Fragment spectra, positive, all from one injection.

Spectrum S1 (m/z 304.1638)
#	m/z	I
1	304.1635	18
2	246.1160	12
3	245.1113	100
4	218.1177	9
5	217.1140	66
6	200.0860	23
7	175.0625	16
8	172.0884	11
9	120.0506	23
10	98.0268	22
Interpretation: Likely magnesium adduct ion: MgC14H29O3Cl+. This scan alone may not settle the call. Elutes at 60 s.

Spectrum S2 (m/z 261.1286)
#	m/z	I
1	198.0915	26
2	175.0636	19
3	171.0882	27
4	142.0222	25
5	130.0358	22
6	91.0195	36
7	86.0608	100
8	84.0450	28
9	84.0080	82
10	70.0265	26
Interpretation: Small ions: 84.0080 C3H2NO2+. No confident formula. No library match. Elutes at 60 s.

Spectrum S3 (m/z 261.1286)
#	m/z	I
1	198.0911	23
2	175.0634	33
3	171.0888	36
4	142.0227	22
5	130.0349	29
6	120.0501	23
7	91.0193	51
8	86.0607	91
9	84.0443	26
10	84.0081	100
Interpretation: Small ions: 84.0081 C3H2NO2+. No confident formula. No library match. Elutes at 62 s.

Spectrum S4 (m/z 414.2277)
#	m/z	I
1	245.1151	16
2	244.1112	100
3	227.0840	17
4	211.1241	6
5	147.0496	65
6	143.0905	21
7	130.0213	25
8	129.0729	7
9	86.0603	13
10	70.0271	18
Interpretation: Likely magnesium adduct ion: MgC18H36N3O4S+. Elutes at 63 s.

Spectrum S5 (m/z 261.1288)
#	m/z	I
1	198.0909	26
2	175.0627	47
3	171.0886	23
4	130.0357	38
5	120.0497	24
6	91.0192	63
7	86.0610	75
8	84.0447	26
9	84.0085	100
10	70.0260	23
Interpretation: Small ions: 84.0447 C4H6NO+, 84.0085 C3H2NO2+. No confident formula. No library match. Elutes at 64 s.

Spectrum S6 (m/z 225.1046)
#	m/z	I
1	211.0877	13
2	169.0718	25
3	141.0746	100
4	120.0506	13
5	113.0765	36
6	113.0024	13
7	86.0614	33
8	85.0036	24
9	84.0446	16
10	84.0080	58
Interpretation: Small ions: 84.0446 C4H6NO+. No confident formula. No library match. Elutes at 64 s.

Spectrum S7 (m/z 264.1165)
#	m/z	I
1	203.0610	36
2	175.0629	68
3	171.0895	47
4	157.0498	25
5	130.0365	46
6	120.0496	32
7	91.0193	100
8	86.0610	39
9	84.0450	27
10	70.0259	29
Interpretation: No confident formula. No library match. Elutes at 65 s.

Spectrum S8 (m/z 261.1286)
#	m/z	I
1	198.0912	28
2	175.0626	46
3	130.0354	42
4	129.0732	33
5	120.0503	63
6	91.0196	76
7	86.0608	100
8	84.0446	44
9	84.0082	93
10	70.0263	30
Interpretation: Small ions: 84.0446 C4H6NO+, 84.0082 C3H2NO2+. No confident formula. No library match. Elutes at 66 s.

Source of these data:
Organism listed for the study: Skin microbe isolates
Instrument: impact HD
Setting: human skin isolate
Material: culture extract of skin isolate
Extract: SPE HLB, 100% MeOH elution
Medium: TSB
Project: Human Skin Microbiome Isolates
MassIVE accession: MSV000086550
